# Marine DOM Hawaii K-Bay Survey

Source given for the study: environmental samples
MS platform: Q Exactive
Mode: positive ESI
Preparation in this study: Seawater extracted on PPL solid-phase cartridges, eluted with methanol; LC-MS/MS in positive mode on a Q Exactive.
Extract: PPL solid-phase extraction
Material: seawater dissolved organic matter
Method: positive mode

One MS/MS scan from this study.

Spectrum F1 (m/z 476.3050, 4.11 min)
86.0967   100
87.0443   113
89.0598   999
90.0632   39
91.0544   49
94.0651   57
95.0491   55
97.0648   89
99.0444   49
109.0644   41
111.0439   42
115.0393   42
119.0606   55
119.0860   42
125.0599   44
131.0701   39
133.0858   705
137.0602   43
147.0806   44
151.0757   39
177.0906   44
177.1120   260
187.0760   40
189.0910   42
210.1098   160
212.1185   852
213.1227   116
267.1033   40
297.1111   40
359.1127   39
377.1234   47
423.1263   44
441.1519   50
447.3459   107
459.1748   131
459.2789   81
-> Small ions: 94.0651 C6H8N+, 89.0598 C4H9O2+, 87.0443 C4H7O2+, 86.0967 C5H12N+. Often a marker: 89.0598 (polyethylene glycol unit); isomers are possible.
